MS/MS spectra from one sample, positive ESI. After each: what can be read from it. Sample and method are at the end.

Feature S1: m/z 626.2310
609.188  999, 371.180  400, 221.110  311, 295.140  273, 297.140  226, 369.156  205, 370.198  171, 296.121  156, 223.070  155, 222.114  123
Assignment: Likely siloxane background ion. This scan alone may not settle the call. Observed at 61.2 min.

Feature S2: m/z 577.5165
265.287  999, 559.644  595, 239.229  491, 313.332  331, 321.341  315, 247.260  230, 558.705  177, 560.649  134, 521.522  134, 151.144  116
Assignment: Composition C37H69O4+; not identified further. This scan alone may not settle the call. Observed at 60.9 min.

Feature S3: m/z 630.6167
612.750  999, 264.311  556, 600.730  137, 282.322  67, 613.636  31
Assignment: Composition C42H80NO2+; not identified further. This scan alone may not settle the call. Some main peaks are unassigned, so the spectrum may be mixed. Observed at 61.1 min.

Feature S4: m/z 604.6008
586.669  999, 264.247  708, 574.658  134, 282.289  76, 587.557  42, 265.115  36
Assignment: Best ion formula, uncertain: C40H78NO2+. This scan alone may not settle the call. Some main peaks are unassigned, so the spectrum may be mixed. Observed at 61.1 min.

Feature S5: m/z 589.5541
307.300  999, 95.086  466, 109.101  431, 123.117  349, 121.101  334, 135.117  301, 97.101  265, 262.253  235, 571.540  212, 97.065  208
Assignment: Likely formula C39H72O3 ([M+H]+, ion C39H73O3+). Observed at 60.9 min.
Fragment ions: 307.300 C21H39O+; 135.117 C10H15+; 123.117 C9H15+; 121.101 C9H13+; 109.101 C8H13+; 97.101 C7H13+; 97.065 C6H9O+; 95.086 C7H11+

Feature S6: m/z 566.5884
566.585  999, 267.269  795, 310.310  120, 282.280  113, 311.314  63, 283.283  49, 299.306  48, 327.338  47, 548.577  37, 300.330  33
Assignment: Likely formula C37H75NO2 ([M+H]+, ion C37H76NO2+). This scan alone may not settle the call. Observed at 61.1 min.
Fragment ions: 566.585 precursor; 548.577 C37H74NO+ (H2O lost); 310.310 C20H40NO+; 282.280 C18H36NO+; 267.269 C18H35O+

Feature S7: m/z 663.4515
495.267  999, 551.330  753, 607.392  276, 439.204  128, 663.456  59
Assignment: Likely Tris(2,4-di-tert-butylphenyl)phosphate, CC(C)(C)c1ccc(OP(=O)(Oc2ccc(C(C)(C)C)cc2C(C)(C)C)Oc2ccc(C(C)(C)C)cc2C(C)(C)C)c(C(C)(C)C)c1 or a close isomer (C42H63O4P, [M+H]+). Observed at 61.2 min.
Possible structures for C42H63O4P [M+H]+ (probability): 0.40 Tris(2,4-di-tert-butylphenyl)phosphate, CC(C)(C)c1ccc(OP(=O)(Oc2ccc(C(C)(C)C)cc2C(C)(C)C)Oc2ccc(C(C)(C)C)cc2C(C)(C)C)c(C(C)(C)C)c1; 0.04 tris(3,5-ditert-butylphenyl) phosphate, CC(C)(C)c1cc(OP(=O)(Oc2cc(C(C)(C)C)cc(C(C)(C)C)c2)Oc2cc(C(C)(C)C)cc(C(C)(C)C)c2)cc(C(C)(C)C)c1; 0.56 other
Fragment ions: 663.456 precursor; 607.392 C38H56O4P+ (C4H8 lost); 551.330 C34H48O4P+; 495.267 C30H40O4P+; 439.204 C26H32O4P+

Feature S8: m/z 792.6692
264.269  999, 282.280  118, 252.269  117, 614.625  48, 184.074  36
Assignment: Likely formula C48H91NO8 ([M+H-H2O]+, ion C48H90NO7+). This scan alone may not settle the call. Observed at 61.0 min.
Fragment ions: 614.625 C42H80NO+; 282.280 C18H36NO+; 264.269 C18H34N+; 252.269 C17H34N+

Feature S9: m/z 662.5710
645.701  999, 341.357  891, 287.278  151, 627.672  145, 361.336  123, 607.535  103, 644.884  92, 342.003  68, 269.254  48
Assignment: Composition C41H76NO5+; not identified further. This scan alone may not settle the call. Some main peaks are unassigned, so the spectrum may be mixed. Observed at 61.4 min.

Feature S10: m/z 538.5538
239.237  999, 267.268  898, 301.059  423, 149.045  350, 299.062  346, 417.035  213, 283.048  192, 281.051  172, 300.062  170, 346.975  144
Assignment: No annotation. Observed at 61.1 min.

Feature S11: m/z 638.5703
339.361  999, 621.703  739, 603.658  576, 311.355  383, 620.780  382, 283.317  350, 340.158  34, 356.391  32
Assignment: Best ion formula, uncertain: C39H76NO5+. This scan alone may not settle the call. Observed at 61.3 min.

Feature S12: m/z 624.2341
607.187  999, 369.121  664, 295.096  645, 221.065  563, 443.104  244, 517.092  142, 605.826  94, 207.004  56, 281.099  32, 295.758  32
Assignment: Likely siloxane background ion. This scan alone may not settle the call. Observed at 61.1 min.

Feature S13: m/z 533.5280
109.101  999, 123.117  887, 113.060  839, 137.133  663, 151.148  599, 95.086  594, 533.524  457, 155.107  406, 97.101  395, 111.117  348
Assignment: Likely formula C36H68O2 ([M+H]+, ion C36H69O2+). Observed at 61.0 min.
Fragment ions: 533.524 precursor; 155.107 C9H15O2+; 151.148 C11H19+; 137.133 C10H17+; 123.117 C9H15+; 113.060 C6H9O2+; 111.117 C8H15+; 109.101 C8H13+; 97.101 C7H13+; 95.086 C7H11+

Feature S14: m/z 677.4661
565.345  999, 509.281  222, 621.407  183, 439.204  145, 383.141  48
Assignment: Best ion formula, uncertain: C43H66O4P+. Observed at 61.2 min.
Fragment ions: 621.407 C39H58O4P+ (C4H8 lost); 565.345 C35H50O4P+; 509.281 C31H42O4P+; 439.204 C26H32O4P+; 383.141 C22H24O4P+

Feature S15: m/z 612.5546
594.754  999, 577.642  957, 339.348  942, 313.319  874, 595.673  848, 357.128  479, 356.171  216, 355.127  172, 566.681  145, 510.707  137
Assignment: Best ion formula, uncertain: C37H74NO5+. This scan alone may not settle the call. Some main peaks are unassigned, so the spectrum may be mixed. Observed at 60.9 min.

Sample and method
Species: Homo sapiens
Instrument: LTQ Orbitrap Velos
Material: primary lung fibroblasts
Time: 24 h
Method: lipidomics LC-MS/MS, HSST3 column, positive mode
Treatment: mock infection (control)
Data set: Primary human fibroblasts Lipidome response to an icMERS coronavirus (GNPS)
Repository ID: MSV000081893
